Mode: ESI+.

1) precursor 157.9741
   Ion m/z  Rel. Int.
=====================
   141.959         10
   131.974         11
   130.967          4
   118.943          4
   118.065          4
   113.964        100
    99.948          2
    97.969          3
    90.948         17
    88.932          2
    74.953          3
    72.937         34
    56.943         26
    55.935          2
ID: Likely inorganic or metal-containing ion. Confidence 0.80. tR 1.7 min.

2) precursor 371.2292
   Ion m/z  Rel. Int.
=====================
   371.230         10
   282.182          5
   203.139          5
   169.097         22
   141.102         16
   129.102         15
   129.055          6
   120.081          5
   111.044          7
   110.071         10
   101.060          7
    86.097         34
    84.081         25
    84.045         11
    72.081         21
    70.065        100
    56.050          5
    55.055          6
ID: Ion C17H31N4O5+, likely [M+H]+ of C17H30N4O5; structure open. Class: Polypeptides. This scan alone may not settle the call. Confidence 0.91. tR 2.2 min.
Candidates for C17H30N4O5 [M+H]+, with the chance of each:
- CCC(C)C(NC(=O)C1CCCN1C(=O)C(C)N)C(=O)NC(C)C(=O)O (in silico), p=0.17
- none of these, p=0.83
Fragment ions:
- m/z 371.230 precursor
- m/z 282.182 C14H24N3O3+
- m/z 203.139 C9H19N2O3+
- m/z 169.097 C8H13N2O2+
- m/z 141.102 C7H13N2O+
- m/z 129.102 C6H13N2O+
- m/z 129.055 C6H9O3+
- m/z 120.081 C8H10N+
- m/z 111.044 C6H7O2+
- m/z 110.071 C5H8N3+
- m/z 101.060 C5H9O2+
- m/z 86.097 C5H12N+
- m/z 84.081 C5H10N+
- m/z 84.045 C4H6NO+
- m/z 72.081 C4H10N+
- m/z 70.065 C4H8N+
- m/z 56.050 C3H6N+
- m/z 55.055 C4H7+

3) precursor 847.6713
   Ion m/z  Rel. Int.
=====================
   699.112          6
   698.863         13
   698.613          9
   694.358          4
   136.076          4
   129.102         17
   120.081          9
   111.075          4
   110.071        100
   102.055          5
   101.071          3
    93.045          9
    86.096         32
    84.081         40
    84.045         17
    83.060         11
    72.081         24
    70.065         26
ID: Low-mass fragments fit 129.102 C6H13N2O+, 120.081 C8H10N+, 110.071 C5H8N3+, 93.045 C5H5N2+, 86.096 C5H12N+, 84.081 C5H10N+, 84.045 C4H6NO+, 83.060 C4H7N2+, 72.081 C4H10N+, 70.065 C4H8N+. Possible markers: 110.071 (histidine immonium), 86.096 (leucine or isoleucine immonium), 84.081 (lysine or pipecolate immonium). tR 2.6 min.

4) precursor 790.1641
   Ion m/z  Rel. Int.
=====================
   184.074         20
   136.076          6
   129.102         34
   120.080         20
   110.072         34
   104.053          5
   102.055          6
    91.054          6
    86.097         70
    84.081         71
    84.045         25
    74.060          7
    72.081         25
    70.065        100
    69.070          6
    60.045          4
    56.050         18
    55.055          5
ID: Low-mass fragments fit 136.076 C8H10NO+, 129.102 C6H13N2O+, 120.080 C8H10N+, 110.072 C5H8N3+, 102.055 C4H8NO2+, 91.054 C7H7+, 86.097 C5H12N+, 84.081 C5H10N+, 84.045 C4H6NO+, 74.060 C3H8NO+, 72.081 C4H10N+, 70.065 C4H8N+, 69.070 C5H9+, 56.050 C3H6N+. Possible markers: 120.080 (phenylalanine immonium), 110.072 (histidine immonium), 84.081 (lysine or pipecolate immonium). tR 6.0 min.

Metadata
Organism or sample type: Mus musculus
Acquired on: Q Exactive
Preparation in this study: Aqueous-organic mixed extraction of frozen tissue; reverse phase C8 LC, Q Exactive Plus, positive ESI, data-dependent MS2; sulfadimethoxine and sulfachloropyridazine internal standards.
Treatment: Trypanosoma cruzi infection
Time: 12 days post infection
Material: large intestine tissue
Health: Chagas disease
Setting: 2.5 cm from anus
Method: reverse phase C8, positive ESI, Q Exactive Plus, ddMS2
Study: Mice GIMap Large-Intestine Positive
MassIVE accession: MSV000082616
